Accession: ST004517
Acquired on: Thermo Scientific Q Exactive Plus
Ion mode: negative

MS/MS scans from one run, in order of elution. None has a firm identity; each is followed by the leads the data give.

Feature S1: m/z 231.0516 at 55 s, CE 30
VERY STRONG (>50%) at m/z 187.1093	231.0510 [precursor].
STRONG (20-50%) at m/z 74.0250	87.0089 [C3H3O3-]	116.0718.
MEDIUM (5-20%) at m/z 59.0140 [C2H3O2-]	71.0139 [C3H3O2-]	72.9931 [C2HO3-]	73.0295 [C3H5O2-]	85.0297 [C4H5O2-]	88.0406	97.0296 [C5H5O2-]	99.0453 [C5H7O2-]	101.0247 [C4H5O3-]	112.9378	113.0247 [C5H5O3-]	114.0200	115.0037 [C4H3O4-]	115.0880	117.0196 [C4H5O4-]	123.0456 [C7H7O2-]	127.0404 [C6H7O3-]	128.0358	139.0402 [C7H7O3-]	141.0197 [C6H5O4-]	141.0565 [C7H9O3-]	143.0715 [C7H11O3-]	143.1195	148.0443	151.0405 [C8H7O3-]	159.0301 [C6H7O5-]	169.0510 [C8H9O4-]	169.0988	171.0309	213.0410 [C9H9O6-]	213.0890.
Assignment: Ion formula probably C9H11O7-. The spectrum may be mixed.

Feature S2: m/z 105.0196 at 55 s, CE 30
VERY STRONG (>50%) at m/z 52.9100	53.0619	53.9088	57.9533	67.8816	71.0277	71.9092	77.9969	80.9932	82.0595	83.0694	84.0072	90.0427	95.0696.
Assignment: Ion formula probably C3H5O4-. Much of the strong signal is not assigned to this ion.

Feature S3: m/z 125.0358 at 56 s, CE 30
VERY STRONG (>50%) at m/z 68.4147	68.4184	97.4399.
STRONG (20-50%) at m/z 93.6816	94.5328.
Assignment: Ion formula C5H5N2O2-; adduct and structure open. A better scan would help confirm this. Much of the strong signal is not assigned to this ion.

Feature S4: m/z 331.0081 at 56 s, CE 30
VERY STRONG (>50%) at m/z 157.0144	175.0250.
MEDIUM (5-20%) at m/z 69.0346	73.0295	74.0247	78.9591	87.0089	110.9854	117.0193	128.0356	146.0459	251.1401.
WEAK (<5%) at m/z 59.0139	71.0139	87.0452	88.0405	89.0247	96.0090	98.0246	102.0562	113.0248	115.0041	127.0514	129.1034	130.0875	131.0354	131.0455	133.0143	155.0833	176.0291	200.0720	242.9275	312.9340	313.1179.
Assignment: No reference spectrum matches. Formula: undetermined.

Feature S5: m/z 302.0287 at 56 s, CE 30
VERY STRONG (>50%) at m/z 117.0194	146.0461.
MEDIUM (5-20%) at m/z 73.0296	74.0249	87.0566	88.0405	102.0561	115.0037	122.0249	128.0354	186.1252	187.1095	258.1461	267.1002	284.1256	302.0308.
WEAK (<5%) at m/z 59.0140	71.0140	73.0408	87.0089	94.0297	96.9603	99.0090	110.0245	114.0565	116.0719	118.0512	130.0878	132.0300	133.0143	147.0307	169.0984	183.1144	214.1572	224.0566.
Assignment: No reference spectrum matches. Ranked ion formulas (unconfirmed): C7H13NO10P-, score 0.57. Top candidate: [M-H]- of C7H14NO10P. Assuming C7H13NO10P-: fragment formulas: 146.0461 C5H8NO4-, 133.0143 C4H5O5-, 128.0354 C5H6NO3-, 122.0249 C6H4NO2-, 117.0194 C4H5O4-, 115.0037 C4H3O4-, 102.0561 C4H8NO2-, 88.0405 C3H6NO2-, 74.0249 C2H4NO2-, 73.0296 C3H5O2-, 71.0140 C3H3O2-. The spectrum may be mixed.

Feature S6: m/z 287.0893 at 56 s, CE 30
VERY STRONG (>50%) at m/z 241.0834 [C10H13N2O5-].
STRONG (20-50%) at m/z 117.0196 [C4H5O4-]	125.0246 [C6H5O3-]	132.0304 [C4H6NO4-].
MEDIUM (5-20%) at m/z 59.0141 [C2H3O2-]	71.0137 [C3H3O2-]	72.9931 [C2HO3-]	73.0294 [C3H5O2-]	74.0246 [C2H4NO2-]	75.0087 [C2H3O3-]	85.0295 [C4H5O2-]	87.0090 [C3H3O3-]	88.0405 [C3H6NO2-]	113.0242 [C5H5O3-]	115.0034 [C4H3O4-]	133.0141 [C4H5O5-]	139.0405 [C7H7O3-]	151.0262	153.0554 [C8H9O3-]	186.0408 [C7H8NO5-]	197.0453 [C9H9O5-]	211.0616 [C10H11O5-]	239.0563	244.1300	269.0661.
WEAK (<5%) at m/z 99.0450 [C5H7O2-]	111.0448 [C6H7O2-]	119.0346 [C4H7O4-]	123.0451 [C7H7O2-]	127.0400 [C6H7O3-]	153.0195 [C7H5O4-]	155.0349 [C7H7O4-]	165.0555 [C9H9O3-]	167.0347 [C8H7O4-]	227.0554 [C10H11O6-]	243.0863.
Assignment: Ion formula probably C11H15N2O7-.

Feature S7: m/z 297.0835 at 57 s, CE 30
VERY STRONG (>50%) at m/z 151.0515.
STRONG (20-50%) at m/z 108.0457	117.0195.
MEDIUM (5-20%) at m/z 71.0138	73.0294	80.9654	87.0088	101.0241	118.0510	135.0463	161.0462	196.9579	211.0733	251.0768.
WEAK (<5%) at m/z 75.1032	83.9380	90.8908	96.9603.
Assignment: Ion formula C10H17O10-; adduct and structure open. Another ion of the same compound would help confirm this.

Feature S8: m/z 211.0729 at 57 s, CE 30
VERY STRONG (>50%) at m/z 167.0830 [C8H11N2O2-]	211.0735 [precursor].
STRONG (20-50%) at m/z 149.0723 [C8H9N2O-].
MEDIUM (5-20%) at m/z 80.9652	82.0300 [C4H4NO-]	84.0455 [C4H6NO-]	109.0410 [C5H5N2O-]	123.0566 [C6H7N2O-]	124.0406 [C6H6NO2-]	138.0566 [C7H8NO2-]	149.0619	150.0561 [C8H8NO2-]	167.0472	168.0668 [C8H10NO3-].
WEAK (<5%) at m/z 59.0140 [C2H3O2-]	59.0224	96.0087 [C4H2NO2-]	121.0297 [C7H5O2-]	173.2137	199.1343	203.1379.
Assignment: Ion C9H11N2O4-, likely [M-H]- of C9H12N2O4; structure open.

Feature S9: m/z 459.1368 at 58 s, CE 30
VERY STRONG (>50%) at m/z 117.0195 [C4H5O4-].
MEDIUM (5-20%) at m/z 73.0296 [C3H5O2-].
WEAK (<5%) at m/z 71.0137	96.9601	118.0228	128.0352	133.0145	164.1040.
Assignment: Ion formula probably C16H27O15-.

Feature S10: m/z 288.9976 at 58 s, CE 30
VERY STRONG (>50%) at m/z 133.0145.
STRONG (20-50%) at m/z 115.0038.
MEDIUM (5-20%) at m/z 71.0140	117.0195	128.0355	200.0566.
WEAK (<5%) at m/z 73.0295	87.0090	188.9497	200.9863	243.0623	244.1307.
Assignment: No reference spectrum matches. Formula: undetermined.

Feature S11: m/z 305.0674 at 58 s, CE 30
VERY STRONG (>50%) at m/z 133.0145 [C4H5O5-]	159.0454 [C10H7O2-]	305.0652 [precursor].
STRONG (20-50%) at m/z 115.0039 [C4H3O4-]	202.0641 [C12H10O3-•]	217.0874 [C13H13O3-].
MEDIUM (5-20%) at m/z 71.0139 [C3H3O2-]	87.0090 [C3H3O3-]	111.0203	113.0248 [C5H5O3-]	117.0194 [C4H5O4-]	125.0245 [C6H5O3-]	135.0457 [C8H7O2-]	139.0402 [C7H7O3-]	143.0355 [C6H7O4-]	160.0529	173.0609 [C11H9O2-]	174.0690	175.0768 [C11H11O2-]	177.0571	199.0769 [C13H11O2-]	261.0775 [C14H13O5-].
WEAK (<5%) at m/z 57.0348 [C3H5O-]	59.0140 [C2H3O2-]	61.9885	72.9933	89.0247 [C3H5O3-]	97.0297	101.0245	124.0163	147.0461	167.0354 [C8H7O4-]	189.0567	201.0569	219.0672 [C12H11O4-]	232.0391.
Assignment: Ion formula probably C15H13O7-. The spectrum may be mixed.

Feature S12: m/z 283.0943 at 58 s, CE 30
VERY STRONG (>50%) at m/z 61.9885	151.0878 [C8H11N2O-]	179.0828 [C9H11N2O2-]	283.0948 [precursor].
STRONG (20-50%) at m/z 113.0244 [C5H5O3-]	151.0515 [C7H7N2O2-].
MEDIUM (5-20%) at m/z 59.0140 [C2H3O2-]	70.0883	71.0139 [C3H3O2-]	103.0401 [C4H7O3-]	108.0458 [C6H6NO-]	115.0040 [C4H3O4-]	133.0145 [C4H5O5-]	151.0265 [C7H5NO3-•]	161.0723 [C9H9N2O-]	239.1049.
WEAK (<5%) at m/z 52.9290	114.0558 [C5H8NO2-]	117.0195 [C4H5O4-]	136.0769 [C8H10NO-]	151.0618 [C5H11O5-]	159.0673	235.7409.
Assignment: Ion formula probably C12H15N2O6-. The spectrum may be mixed.

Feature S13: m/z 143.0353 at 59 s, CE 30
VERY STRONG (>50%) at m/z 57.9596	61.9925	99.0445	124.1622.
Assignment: Ion C6H7O4-, likely [M-H]- of C6H8O4; structure open. Much of the strong signal is not assigned to this ion.

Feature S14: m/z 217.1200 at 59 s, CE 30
VERY STRONG (>50%) at m/z 187.1090 [C8H15N2O3-]	217.1201 [precursor].
STRONG (20-50%) at m/z 88.0405 [C3H6NO2-]	117.0195 [C4H5O4-]	130.0873 [C6H12NO2-]	172.9544.
MEDIUM (5-20%) at m/z 71.0141 [C3H3O2-]	72.9932 [C2HO3-]	73.0295 [C3H5O2-]	83.0505 [C5H7O-]	111.0460 [C6H7O2-]	116.9287	128.0356 [C5H6NO3-]	128.9647	129.1037 [C6H13N2O-]	133.0152	143.1193 [C7H15N2O-]	155.0356	173.0928 [C7H13N2O3-]	199.0733.
WEAK (<5%) at m/z 59.0139	73.0409 [C2H5N2O-]	74.0248	84.0449	87.0089	100.0405	115.0400	116.0721	127.0408	129.0564	144.0666 [C6H10NO3-]	146.0829	155.0827.
Assignment: [M-H]- of C9H18N2O4; probably Serylleucine, CC(C)CC(NC(=O)C(N)CO)C(=O)O or a near isomer. Class: Carboxylic acids and derivatives. The spectrum may be mixed.
Ranked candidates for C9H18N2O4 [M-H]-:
- 43% Serylleucine, CC(C)CC(NC(=O)C(N)CO)C(=O)O
- 7% Ser-Ile, CCC(C)C(NC(=O)C(N)CO)C(=O)O
- 50% none of these

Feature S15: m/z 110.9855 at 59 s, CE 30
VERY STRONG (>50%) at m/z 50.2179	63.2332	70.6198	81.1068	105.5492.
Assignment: Ion formula probably CH4O4P-. A better scan would help confirm this. Much of the strong signal is not assigned to this ion. The spectrum may be mixed.

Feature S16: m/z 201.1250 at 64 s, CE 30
VERY STRONG (>50%) at m/z 117.0194	201.1249 [precursor].
STRONG (20-50%) at m/z 73.0296 [C3H5O2-]	102.0561 [C4H8NO2-]	128.0355 [C5H6NO3-]	156.9964	157.1349 [C8H17N2O-]	184.0622.
MEDIUM (5-20%) at m/z 59.0139 [C2H3O2-]	72.0456 [C3H6NO-]	72.9932 [C2HO3-]	83.9048	84.0454 [C4H6NO-]	113.0612 [C6H9O2-]	114.0560 [C5H8NO2-]	114.0926 [C6H12NO-]	118.0508 [C4H8NO3-]	130.0876 [C6H12NO2-]	133.0144	139.0403	140.0715 [C7H10NO2-]	144.9434	156.0673 [C7H10NO3-]	158.0825 [C7H12NO3-]	158.9779	171.0783 [C7H11N2O3-].
WEAK (<5%) at m/z 71.0133 [C3H3O2-]	87.0564 [C3H7N2O-]	100.9539	185.9125.
Assignment: Ion C9H17N2O3-, likely [M-H]- of C9H18N2O3; structure open. Class: Carboxylic acids and derivatives. The spectrum may be mixed.
Ranked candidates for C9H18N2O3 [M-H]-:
- 7% Ala-Leu, CC(C)CC(NC(=O)C(C)N)C(=O)O
- 5% Ala-Ile, CCC(C)C(NC(=O)C(C)N)C(=O)O
- 4% Leu-ala, CC(C)CC(N)C(=O)NC(C)C(=O)O
- 84% none of these
